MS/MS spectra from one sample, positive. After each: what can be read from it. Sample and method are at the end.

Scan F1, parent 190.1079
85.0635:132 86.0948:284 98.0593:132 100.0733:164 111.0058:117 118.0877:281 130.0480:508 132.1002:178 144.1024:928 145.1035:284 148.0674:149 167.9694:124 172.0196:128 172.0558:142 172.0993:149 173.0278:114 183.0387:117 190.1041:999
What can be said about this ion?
Mass differences fit CH2O2 to 144.1024. Low-mass fragments fit 144.1024 C7H14NO2+. Retention 0.6 min.

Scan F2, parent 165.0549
84.9558:129 95.0493:100[C6H7O+ (loss of C3H2O2)] 104.0605:44 105.0670:44 111.0197:53 119.0473:240 123.0442:808[C7H7O2+ (loss of C2H2O)] 125.0572:42 140.0268:56 142.0392:91 143.9969:76 147.0435:260[C9H7O2+ (loss of H2O)] 149.0466:207 152.9863:55 156.0657:49 160.0430:45 160.9991:75 165.0553:999[precursor]
Best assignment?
Ion formula C9H9O3+; adduct and structure open. A better scan would help confirm this. Retention 0.6 min.

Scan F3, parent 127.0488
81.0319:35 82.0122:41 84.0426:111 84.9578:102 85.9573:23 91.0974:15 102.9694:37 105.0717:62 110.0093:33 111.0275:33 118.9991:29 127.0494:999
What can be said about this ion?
Likely inorganic or metal-containing ion. A better scan would help confirm this. Retention 0.6 min.

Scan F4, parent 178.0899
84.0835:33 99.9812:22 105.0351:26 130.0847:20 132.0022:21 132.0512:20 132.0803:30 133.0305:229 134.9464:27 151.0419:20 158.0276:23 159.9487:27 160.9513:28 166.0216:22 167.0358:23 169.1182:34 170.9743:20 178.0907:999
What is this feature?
Ion formula probably C7H16NO2S+. Retention 0.6 min.

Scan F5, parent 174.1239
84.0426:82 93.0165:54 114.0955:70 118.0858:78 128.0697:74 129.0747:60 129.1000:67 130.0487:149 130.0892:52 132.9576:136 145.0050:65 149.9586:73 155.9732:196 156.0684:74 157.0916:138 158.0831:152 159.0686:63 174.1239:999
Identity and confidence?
Ion formula probably C7H16N3O2+. A better scan would help confirm this. Retention 0.6 min.

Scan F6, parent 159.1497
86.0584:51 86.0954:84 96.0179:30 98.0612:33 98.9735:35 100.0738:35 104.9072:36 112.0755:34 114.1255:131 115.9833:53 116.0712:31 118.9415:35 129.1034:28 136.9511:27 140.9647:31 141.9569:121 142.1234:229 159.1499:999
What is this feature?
Ion C8H19N2O+, likely [M+H]+ of C8H18N2O; structure open. Retention 0.7 min.

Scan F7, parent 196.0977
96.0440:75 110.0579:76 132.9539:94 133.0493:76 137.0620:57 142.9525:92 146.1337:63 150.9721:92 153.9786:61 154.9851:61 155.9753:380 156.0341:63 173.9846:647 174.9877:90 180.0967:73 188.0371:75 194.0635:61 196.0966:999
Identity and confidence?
Ion formula probably C10H14NO3+. Retention 0.7 min.

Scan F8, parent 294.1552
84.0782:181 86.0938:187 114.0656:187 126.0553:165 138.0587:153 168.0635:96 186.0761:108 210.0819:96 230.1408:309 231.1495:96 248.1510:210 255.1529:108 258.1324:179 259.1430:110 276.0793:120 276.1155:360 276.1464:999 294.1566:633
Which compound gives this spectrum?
Mass differences fit 2 H2O to 258.1324. Low-mass fragments fit 114.0656 C4H8N3O+. Retention 0.7 min.

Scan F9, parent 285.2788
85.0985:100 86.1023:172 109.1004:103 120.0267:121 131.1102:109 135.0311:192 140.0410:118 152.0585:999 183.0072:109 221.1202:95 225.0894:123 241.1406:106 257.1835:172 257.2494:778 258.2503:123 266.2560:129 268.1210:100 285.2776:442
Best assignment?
Ion formula probably C18H37O2+. A better scan would help confirm this. Some main peaks are unassigned, so the spectrum may be mixed. Retention 0.7 min.

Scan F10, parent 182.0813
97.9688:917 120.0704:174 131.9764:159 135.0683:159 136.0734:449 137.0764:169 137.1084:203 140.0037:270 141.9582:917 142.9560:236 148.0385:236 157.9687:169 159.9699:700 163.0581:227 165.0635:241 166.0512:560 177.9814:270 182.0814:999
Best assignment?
Ion formula probably C9H12NO3+. Some main peaks are unassigned, so the spectrum may be mixed. Retention 0.7 min.

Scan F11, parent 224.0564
98.9736:66 101.0584:67 116.0501:84[C8H6N+] 129.1017:45 136.0493:43 158.9937:43 162.0545:999[C9H8NO2+ (loss of CH2O3)] 163.0595:112 164.0374:67 178.0648:47 178.0871:47 179.0603:58 180.0660:88[C9H10NO3+ (loss of CO2)] 188.1021:47 199.1355:50 206.0399:140 206.0914:47 224.0529:45[precursor]
Which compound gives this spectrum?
Ion formula probably C10H10NO5+. Retention 0.7 min.
Candidates for C10H9NO5 [M+H]+, with the chance of each: 0.10 2,3-dihydro-3,5-dihydroxy-2-oxo-3-indoleacetic acid, O=C(O)CC1(O)C(=O)Nc2ccc(O)cc21 | 0.07 3,6,7-trihydroxy-4H-isoquinoline-3-carboxylic acid, O=C(O)C1(O)Cc2cc(O)c(O)cc2C=N1 | 0.83 other

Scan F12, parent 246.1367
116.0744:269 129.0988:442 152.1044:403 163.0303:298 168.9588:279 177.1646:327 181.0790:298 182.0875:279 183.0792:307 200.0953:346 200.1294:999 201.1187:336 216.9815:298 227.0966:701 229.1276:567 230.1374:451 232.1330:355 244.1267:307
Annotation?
Mass differences fit CH2O2 to 200.1294. Retention 0.8 min.

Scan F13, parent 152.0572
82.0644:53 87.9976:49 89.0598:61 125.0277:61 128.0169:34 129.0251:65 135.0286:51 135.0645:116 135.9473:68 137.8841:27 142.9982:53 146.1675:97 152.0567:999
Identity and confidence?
Ion formula C5H6N5O+; adduct and structure open. A better scan would help confirm this. Retention 0.8 min.

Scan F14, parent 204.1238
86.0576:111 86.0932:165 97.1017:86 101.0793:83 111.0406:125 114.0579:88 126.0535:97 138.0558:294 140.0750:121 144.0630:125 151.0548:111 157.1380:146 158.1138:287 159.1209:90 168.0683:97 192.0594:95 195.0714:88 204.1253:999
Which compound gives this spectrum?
Low-mass fragments fit 97.1017 C7H13+. Retention 0.9 min.

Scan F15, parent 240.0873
118.9483:86 136.0749:117[C8H10NO+] 137.0515:81 140.0339:982[C6H6NO3+] 141.0389:103 152.0053:84 152.0790:175 162.0558:309 168.0786:86 177.0642:84 182.0811:91[C9H12NO3+ (loss of C2H2O2)] 195.1065:79 198.0973:79 208.1060:79 216.1130:98 216.9793:117 220.1345:77 240.0872:999[precursor]
What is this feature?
Ion formula probably C11H14NO5+. Retention 0.9 min.

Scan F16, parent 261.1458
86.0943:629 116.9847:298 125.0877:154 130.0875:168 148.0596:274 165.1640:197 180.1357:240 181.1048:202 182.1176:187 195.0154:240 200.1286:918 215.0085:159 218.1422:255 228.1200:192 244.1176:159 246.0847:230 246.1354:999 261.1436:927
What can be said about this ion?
Ion formula C11H21N2O5+; adduct and structure open. A better scan would help confirm this. Retention 0.9 min.

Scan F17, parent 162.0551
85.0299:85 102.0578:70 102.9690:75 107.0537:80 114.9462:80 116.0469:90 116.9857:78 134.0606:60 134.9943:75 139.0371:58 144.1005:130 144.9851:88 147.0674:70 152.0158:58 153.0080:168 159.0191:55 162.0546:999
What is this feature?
Ion formula probably C9H8NO2+. A better scan would help confirm this. Retention 0.9 min.

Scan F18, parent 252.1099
117.0545:85[C5H9O3+] 136.0616:999[C5H6N5+] 137.0469:152[C7H7NO2+•] 252.1085:220[precursor]
Annotation?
[M+H]+ of C10H13N5O3; best candidate, uncertain: Deoxyadenosine, Nc1ncnc2c1ncn2C1CC(O)C(CO)O1. Retention 0.9 min.
Candidates for C10H13N5O3 [M+H]+, with the chance of each: 0.59 Deoxyadenosine, Nc1ncnc2c1ncn2C1CC(O)C(CO)O1 | 0.04 5'-deoxyadenosine, CC1OC(n2cnc3c(N)ncnc32)C(O)C1O | 0.04 cordycepin, Nc1ncnc2c1ncn2C1OC(CO)CC1O | 0.33 other

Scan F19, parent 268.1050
130.0879:45 136.0615:999[C5H6N5+ protonated adenine] 137.0460:164[C5H5N4O+] 152.0572:431[C5H6N5O+] 153.0397:98[C5H5N4O2+] 153.0636:54 268.1026:580[precursor]
Identity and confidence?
[M+H]+ of C10H13N5O4, probably Adenosine, Nc1ncnc2c1ncn2C1OC(CO)C(O)C1O. Retention 0.9 min.
Candidates for C10H13N5O4 [M+H]+, with the chance of each: 0.80 Adenosine, Nc1ncnc2c1ncn2C1OC(CO)C(O)C1O | 0.20 other

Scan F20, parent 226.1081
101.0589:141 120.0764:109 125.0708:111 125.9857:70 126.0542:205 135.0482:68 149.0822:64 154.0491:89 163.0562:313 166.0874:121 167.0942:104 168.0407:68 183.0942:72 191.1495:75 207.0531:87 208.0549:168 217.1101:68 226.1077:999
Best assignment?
Ion formula probably C11H16NO4+. Retention 0.9 min.

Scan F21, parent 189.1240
84.0817:117 86.0957:999[C5H12N+] 87.0803:107[C5H11O+] 129.1049:96 141.9587:121 143.9813:89 144.1025:334[C7H14NO2+ (loss of CH3NO)] 146.9925:103 152.0325:89 155.0731:103 158.0762:142 159.9794:124 166.0410:107 170.0818:288 172.1325:100 173.1140:146 175.1067:92[C7H15N2O3+ (loss of CH2)] 189.1252:494[precursor]
Best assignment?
Ion C8H17N2O3+, likely [M+H]+ of C8H16N2O3; structure open. Retention 1.0 min.

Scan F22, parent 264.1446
114.0654:106 119.0599:79 131.0578:70 132.0994:119 175.0298:78 176.1184:69 200.1286:699[C10H18NO3+ (loss of CH2O2 + H2O)] 201.1308:61 203.0557:75 206.0326:85 217.1014:60 218.1382:139[C10H20NO4+ (loss of CH2O2)] 228.1274:164 234.1211:75 245.0857:63 245.2287:84 246.1333:999[C11H20NO5+ (loss of H2O)] 264.1441:415[precursor]
Best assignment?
Ion formula probably C11H22NO6+. A better scan would help confirm this. Retention 1.0 min.

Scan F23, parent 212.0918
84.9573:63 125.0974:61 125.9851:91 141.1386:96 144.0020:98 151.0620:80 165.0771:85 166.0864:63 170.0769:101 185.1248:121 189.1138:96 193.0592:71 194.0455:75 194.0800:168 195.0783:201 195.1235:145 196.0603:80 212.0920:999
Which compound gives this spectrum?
Mass differences fit H2O to 194.0800, CH2O2 to 166.0864. Low-mass fragments fit 166.0864 C9H12NO2+. Retention 1.0 min.

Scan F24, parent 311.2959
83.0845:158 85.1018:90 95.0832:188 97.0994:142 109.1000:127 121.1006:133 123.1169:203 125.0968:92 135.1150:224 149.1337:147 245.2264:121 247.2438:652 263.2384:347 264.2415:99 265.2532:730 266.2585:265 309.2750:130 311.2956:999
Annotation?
Ion formula C20H39O2+; adduct and structure open. A better scan would help confirm this. Retention 1.0 min.

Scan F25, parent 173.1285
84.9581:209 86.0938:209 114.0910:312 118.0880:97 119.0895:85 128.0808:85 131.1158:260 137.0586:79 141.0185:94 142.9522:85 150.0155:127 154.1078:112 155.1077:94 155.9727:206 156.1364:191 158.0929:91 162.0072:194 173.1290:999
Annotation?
Ion formula C8H17N2O2+; adduct and structure open. Possibly formed in the source. Retention 1.1 min.

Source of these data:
Sample origin: Mus musculus
Mass spectrometer: maXis
Study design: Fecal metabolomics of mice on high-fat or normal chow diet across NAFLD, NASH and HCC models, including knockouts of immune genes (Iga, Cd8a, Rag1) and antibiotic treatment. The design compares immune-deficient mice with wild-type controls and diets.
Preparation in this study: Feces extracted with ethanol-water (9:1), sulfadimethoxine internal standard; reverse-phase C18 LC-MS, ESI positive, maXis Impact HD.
Run details: treatment: normal chow diet; time: 6 months; strain: C57Bl/6; extract: ethanol-water (9:1); method: reverse phase C18, ESI positive, maXis Impact HD; antibiotics: none; health: no IgA; material: feces; genotype: Iga knockout
Dataset: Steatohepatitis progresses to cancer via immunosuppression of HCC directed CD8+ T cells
